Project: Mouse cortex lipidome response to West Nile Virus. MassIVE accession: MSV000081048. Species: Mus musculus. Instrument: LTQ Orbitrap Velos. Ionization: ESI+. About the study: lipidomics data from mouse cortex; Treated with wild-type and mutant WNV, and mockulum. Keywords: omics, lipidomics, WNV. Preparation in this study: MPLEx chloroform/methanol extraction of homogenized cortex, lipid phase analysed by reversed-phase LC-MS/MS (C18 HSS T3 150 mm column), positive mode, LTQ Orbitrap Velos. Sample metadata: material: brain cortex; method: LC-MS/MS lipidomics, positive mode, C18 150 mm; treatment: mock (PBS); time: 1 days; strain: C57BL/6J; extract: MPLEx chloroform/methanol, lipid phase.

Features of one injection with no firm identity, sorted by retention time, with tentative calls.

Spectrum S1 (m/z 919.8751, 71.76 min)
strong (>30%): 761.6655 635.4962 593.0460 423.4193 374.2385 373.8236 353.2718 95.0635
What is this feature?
Tentative composition C58H115N2O5+. This scan alone may not settle the call.

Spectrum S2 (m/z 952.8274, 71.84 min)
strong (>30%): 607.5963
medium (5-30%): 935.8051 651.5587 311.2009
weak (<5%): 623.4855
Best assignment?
Tentative composition C61H110NO6+.

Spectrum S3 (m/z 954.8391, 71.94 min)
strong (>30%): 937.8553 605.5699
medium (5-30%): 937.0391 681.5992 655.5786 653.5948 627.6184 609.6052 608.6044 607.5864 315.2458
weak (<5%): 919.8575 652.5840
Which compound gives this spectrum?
Tentative composition C61H112NO6+. This scan alone may not settle the call.

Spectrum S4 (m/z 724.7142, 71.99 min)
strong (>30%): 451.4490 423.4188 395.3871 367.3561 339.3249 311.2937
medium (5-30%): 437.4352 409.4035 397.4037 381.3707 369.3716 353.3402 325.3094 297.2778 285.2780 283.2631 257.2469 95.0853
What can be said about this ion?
[M+NH4]+ of C46H90O4; a weak lead is 2-hexadecanoyloxytetradecyl hexadecanoate, CCCCCCCCCCCCCCCC(=O)OCC(CCCCCCCCCCCC)OC(=O)CCCCCCCCCCCCCCC or something close to it.
Peak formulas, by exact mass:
95.0853: C7H11+
257.2469: C16H33O2+
283.2631: C18H35O2+
285.2780: C18H37O2+
297.2778: C19H37O2+
311.2937: C20H39O2+
325.3094: C21H41O2+
339.3249: C22H43O2+
353.3402: C23H45O2+
367.3561: C24H47O2+
369.3716: C24H49O2+
381.3707: C25H49O2+
395.3871: C26H51O2+
397.4037: C26H53O2+
409.4035: C27H53O2+
423.4188: C28H55O2+
437.4352: C29H57O2+
451.4490: C30H59O2+

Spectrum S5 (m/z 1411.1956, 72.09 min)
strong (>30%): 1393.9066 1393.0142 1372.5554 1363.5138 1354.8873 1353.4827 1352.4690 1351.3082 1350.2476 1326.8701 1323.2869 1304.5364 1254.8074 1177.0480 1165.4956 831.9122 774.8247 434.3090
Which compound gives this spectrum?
Tentative composition C98H156NO4+. Another ion of the same compound would help confirm this.

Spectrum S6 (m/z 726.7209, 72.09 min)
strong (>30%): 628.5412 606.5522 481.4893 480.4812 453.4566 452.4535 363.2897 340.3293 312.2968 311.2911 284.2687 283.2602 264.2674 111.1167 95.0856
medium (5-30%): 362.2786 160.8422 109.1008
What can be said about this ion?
Tentative composition C46H94NO4+. The selected precursor is its M+2 isotope peak.

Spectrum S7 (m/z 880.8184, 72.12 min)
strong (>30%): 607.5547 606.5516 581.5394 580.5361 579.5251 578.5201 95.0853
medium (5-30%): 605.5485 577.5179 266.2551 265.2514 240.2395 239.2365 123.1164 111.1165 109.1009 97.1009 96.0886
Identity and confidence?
Fragments with one fitting formula: 123.1164 C9H15+, 111.1165 C8H15+, 109.1009 C8H13+, 97.1009 C7H13+, 95.0853 C7H11+.

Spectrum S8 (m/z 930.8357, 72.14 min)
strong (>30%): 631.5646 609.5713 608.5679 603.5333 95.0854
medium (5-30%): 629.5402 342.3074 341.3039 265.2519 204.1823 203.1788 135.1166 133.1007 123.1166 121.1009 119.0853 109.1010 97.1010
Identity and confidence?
Tentative composition C59H110NO6+. The selected precursor is its M+2 isotope peak.

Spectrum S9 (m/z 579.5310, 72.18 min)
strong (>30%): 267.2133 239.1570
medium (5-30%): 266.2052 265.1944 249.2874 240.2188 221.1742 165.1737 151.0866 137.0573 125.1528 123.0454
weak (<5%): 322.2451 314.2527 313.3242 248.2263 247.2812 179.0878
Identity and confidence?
The ion is C37H71O4+. This scan alone may not settle the call.

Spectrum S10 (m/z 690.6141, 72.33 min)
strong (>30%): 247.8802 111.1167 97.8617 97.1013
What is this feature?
Tentative composition C47H80NO2+. This scan alone may not settle the call.
Peak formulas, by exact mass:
97.1013: C7H13+
111.1167: C8H15+

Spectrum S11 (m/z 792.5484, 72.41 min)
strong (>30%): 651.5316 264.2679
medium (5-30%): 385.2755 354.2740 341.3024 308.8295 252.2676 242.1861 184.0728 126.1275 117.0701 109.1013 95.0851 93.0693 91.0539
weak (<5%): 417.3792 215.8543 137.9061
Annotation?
The ion is C45H79NO8P+. Likely class: Glycerophospholipids.
Peak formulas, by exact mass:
91.0539: C7H7+
93.0693: C7H9+
95.0851: C7H11+
109.1013: C8H13+
117.0701: C9H9+
126.1275: C8H16N+
184.0728: C5H15NO4P+
252.2676: C17H34N+
264.2679: C18H34N+
341.3024: C21H41O3+

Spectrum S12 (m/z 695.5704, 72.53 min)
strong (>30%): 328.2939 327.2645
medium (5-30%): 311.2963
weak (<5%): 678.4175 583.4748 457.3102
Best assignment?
Likely the lipid CE 20:4 (C47H76O2, [M+Na]+). This scan alone may not settle the call.
Peak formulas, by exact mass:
327.2645: C21H36NaO+

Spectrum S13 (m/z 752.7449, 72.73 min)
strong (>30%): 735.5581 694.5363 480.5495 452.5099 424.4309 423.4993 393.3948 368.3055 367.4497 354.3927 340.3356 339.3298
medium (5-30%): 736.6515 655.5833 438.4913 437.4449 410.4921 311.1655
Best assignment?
Tentative composition C48H98NO4+. This scan alone may not settle the call.

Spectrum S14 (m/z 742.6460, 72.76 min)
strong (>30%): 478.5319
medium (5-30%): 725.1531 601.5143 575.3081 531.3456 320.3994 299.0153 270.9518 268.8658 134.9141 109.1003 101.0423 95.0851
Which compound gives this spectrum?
Tentative composition C51H84NO2+.

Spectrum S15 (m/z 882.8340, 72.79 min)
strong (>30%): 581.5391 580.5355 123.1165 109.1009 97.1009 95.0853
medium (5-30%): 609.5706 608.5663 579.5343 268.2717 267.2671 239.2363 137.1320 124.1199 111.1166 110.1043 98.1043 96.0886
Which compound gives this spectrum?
Tentative composition C55H110NO6+. The selected precursor is its M+2 isotope peak.

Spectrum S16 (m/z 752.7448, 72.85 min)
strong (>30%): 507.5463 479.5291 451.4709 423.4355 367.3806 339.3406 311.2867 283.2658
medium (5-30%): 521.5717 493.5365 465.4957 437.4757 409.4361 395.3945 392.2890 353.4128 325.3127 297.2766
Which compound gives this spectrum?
Tentative composition C48H98NO4+. This scan alone may not settle the call.

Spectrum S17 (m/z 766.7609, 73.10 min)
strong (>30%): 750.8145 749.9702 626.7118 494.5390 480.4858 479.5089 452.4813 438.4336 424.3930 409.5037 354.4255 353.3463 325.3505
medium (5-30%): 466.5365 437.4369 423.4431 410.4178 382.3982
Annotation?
Tentative composition C49H100NO4+.

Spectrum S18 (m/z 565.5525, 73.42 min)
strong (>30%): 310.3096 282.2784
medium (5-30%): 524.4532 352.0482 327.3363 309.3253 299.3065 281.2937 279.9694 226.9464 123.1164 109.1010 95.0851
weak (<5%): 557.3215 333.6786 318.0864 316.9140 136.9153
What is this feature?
Tentative composition C37H73O3+. This scan alone may not settle the call. Much of the strong signal is not assigned to this ion.

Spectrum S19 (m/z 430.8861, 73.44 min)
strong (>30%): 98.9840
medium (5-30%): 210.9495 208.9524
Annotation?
Reads as inorganic or metal-containing ion.

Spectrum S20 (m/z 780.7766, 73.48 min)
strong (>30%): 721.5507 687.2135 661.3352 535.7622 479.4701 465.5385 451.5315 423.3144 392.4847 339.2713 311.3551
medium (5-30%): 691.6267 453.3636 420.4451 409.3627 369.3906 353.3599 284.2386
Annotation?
Tentative composition C50H102NO4+. This scan alone may not settle the call.

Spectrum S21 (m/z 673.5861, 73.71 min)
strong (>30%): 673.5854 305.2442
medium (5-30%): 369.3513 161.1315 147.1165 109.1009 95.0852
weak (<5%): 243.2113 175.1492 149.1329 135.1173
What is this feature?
Likely formula C45H78O2 ([M+Na]+, ion C45H78NaO2+). Likely class: Steroids and steroid derivatives.
Peak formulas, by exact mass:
95.0852: C7H11+
109.1009: C8H13+
147.1165: C11H15+
149.1329: C11H17+
161.1315: C12H17+
305.2442: C18H34NaO2+
369.3513: C27H45+
673.5854: precursor

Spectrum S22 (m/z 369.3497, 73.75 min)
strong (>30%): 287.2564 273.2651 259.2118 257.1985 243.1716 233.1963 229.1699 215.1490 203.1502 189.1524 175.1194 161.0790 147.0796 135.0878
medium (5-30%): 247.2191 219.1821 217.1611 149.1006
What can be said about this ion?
The ion is C27H45+. This scan alone may not settle the call. Much of the strong signal is not assigned to this ion.

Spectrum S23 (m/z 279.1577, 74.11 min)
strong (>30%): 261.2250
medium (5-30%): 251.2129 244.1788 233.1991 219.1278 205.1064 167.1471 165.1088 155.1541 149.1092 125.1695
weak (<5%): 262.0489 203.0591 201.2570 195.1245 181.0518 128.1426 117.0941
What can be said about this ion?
The ion is C16H23O4+. This scan alone may not settle the call. Much of the strong signal is not assigned to this ion.

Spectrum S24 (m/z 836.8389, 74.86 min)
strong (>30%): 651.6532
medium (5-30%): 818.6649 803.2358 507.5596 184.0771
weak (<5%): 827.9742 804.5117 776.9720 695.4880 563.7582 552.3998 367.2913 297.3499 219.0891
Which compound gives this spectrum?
Tentatively the lipid Cer 54:0;O3 (C54H109NO4, [M+H]+). This scan alone may not settle the call.

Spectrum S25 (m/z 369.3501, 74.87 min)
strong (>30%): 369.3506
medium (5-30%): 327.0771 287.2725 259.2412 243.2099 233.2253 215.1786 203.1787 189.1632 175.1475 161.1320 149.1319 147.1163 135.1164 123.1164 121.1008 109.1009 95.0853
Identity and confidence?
[M+H-H2O]+ of C27H46O; a weak lead is Cholesterol, CC(C)CCCC(C)C1CCC2C3CC=C4CC(O)CCC4(C)C3CCC12C or something close to it. Likely class: Steroids and steroid derivatives.
Peak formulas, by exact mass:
95.0853: C7H11+
109.1009: C8H13+
121.1008: C9H13+
123.1164: C9H15+
135.1164: C10H15+
147.1163: C11H15+
149.1319: C11H17+
161.1320: C12H17+
175.1475: C13H19+ (C14H26 lost)
189.1632: C14H21+ (C13H24 lost)
203.1787: C15H23+ (C12H22 lost)
215.1786: C16H23+ (C11H22 lost)
233.2253: C17H29+ (C10H16 lost)
243.2099: C18H27+ (C9H18 lost)
259.2412: C19H31+ (C8H14 lost)
287.2725: C21H35+ (C6H10 lost)
369.3506: precursor
Ranked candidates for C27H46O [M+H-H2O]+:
Cholesterol, CC(C)CCCC(C)C1CCC2C3CC=C4CC(O)CCC4(C)C3CCC12C (0.41)
other (0.59)
